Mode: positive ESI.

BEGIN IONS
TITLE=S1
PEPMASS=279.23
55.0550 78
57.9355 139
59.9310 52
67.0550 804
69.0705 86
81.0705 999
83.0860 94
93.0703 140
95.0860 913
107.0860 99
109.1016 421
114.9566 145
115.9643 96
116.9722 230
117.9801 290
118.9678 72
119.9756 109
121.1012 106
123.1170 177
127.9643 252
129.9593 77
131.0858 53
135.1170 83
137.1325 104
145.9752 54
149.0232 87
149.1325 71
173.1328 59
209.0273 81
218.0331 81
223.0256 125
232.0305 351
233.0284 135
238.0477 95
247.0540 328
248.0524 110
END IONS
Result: By mass alone: 149.1325 C11H17+, 137.1325 C10H17+, 83.0860 C6H11+, 69.0705 C5H9+, 67.0550 C5H7+, 55.0550 C4H7+. RT 5.6 min.

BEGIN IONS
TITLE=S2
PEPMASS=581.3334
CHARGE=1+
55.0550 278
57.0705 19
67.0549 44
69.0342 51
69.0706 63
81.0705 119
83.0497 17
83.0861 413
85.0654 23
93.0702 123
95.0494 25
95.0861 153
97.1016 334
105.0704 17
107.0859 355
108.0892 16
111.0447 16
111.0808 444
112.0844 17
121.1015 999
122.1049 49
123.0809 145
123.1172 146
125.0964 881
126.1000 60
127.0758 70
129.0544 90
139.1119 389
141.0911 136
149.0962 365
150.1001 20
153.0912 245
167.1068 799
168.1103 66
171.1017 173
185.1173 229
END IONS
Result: By mass alone: 171.1017 C9H15O3+, 149.0962 C10H13O+, 141.0911 C8H13O2+, 139.1119 C9H15O+, 127.0758 C7H11O2+, 125.0964 C8H13O+, 123.1172 C9H15+, 123.0809 C8H11O+, 111.0808 C7H11O+, 107.0859 C8H11+, 97.1016 C7H13+, 95.0861 C7H11+, 93.0702 C7H9+, 83.0861 C6H11+, 81.0705 C6H9+, 69.0706 C5H9+, 69.0342 C4H5O+, 55.0550 C4H7+. RT 5.6 min.

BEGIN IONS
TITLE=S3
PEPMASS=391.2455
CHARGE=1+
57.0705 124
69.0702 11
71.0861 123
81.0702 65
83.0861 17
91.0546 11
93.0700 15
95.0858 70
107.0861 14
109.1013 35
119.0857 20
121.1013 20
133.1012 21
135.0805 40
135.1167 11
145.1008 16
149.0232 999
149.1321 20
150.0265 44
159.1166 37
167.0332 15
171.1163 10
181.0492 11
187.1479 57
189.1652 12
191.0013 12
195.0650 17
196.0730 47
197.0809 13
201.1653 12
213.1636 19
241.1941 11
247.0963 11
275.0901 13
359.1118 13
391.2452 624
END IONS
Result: By mass alone: 95.0858 C7H11+, 81.0702 C6H9+, 71.0861 C5H11+, 57.0705 C4H9+. RT 5.6 min.

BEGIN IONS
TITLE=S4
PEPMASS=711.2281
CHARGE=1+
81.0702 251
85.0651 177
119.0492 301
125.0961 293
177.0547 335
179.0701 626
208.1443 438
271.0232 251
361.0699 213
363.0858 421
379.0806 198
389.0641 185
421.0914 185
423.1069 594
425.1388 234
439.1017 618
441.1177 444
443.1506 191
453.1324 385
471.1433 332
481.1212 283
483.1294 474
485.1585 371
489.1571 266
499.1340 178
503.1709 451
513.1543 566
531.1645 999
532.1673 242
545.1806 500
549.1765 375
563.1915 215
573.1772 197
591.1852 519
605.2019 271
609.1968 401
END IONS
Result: By mass alone: 125.0961 C8H13O+, 85.0651 C5H9O+, 81.0702 C6H9+. RT 5.6 min.

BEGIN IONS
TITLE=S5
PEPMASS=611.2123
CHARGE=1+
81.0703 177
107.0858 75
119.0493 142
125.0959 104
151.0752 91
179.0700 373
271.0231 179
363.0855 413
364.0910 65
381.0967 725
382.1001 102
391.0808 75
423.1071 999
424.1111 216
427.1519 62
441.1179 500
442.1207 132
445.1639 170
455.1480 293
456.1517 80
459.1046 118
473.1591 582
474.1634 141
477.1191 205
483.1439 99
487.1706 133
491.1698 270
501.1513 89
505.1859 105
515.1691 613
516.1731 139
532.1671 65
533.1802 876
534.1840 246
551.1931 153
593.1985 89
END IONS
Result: By mass alone: 107.0858 C8H11+, 81.0703 C6H9+. RT 5.6 min.

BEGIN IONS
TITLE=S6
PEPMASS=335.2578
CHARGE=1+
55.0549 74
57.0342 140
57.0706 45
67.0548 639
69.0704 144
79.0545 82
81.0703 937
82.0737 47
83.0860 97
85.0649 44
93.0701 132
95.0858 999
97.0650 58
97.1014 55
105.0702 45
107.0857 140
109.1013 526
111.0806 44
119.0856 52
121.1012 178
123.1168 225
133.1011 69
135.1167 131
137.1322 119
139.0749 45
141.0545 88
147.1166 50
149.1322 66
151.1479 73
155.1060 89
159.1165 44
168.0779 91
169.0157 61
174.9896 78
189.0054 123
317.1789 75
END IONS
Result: By mass alone: 151.1479 C11H19+, 149.1322 C11H17+, 137.1322 C10H17+, 133.1011 C10H13+, 123.1168 C9H15+, 119.0856 C9H11+, 109.1013 C8H13+, 107.0857 C8H11+, 97.1014 C7H13+, 97.0650 C6H9O+, 95.0858 C7H11+, 93.0701 C7H9+, 83.0860 C6H11+, 81.0703 C6H9+, 79.0545 C6H7+, 69.0704 C5H9+, 67.0548 C5H7+, 57.0342 C3H5O+, 55.0549 C4H7+. RT 5.6 min.

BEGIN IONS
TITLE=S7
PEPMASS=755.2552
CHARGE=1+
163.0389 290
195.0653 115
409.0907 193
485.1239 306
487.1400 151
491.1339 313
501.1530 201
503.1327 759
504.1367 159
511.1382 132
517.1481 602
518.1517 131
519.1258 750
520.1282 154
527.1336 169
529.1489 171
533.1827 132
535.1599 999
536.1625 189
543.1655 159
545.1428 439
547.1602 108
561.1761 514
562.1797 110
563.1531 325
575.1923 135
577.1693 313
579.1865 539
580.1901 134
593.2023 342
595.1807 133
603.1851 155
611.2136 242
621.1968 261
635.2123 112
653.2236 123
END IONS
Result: No confident match or formula. RT 5.6 min.

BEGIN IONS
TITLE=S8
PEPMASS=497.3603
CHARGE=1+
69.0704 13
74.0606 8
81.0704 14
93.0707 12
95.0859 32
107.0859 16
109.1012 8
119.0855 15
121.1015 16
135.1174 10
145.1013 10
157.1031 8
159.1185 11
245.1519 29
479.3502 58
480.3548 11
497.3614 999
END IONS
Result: By mass alone: 145.1013 C11H13+, 119.0855 C9H11+, 109.1012 C8H13+, 107.0859 C8H11+, 95.0859 C7H11+, 93.0707 C7H9+, 81.0704 C6H9+, 74.0606 C3H8NO+, 69.0704 C5H9+. RT 5.6 min.

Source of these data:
Species: Euphorbiaceae
Instrument: Q-Exactive Plus
Study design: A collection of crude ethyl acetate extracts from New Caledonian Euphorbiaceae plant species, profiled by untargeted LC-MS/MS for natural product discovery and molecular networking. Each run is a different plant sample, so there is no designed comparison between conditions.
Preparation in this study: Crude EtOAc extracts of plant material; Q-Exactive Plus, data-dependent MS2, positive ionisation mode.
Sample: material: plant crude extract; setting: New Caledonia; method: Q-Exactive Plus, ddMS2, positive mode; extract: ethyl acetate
Dataset: New Caledonian Euphorbiaceae part1
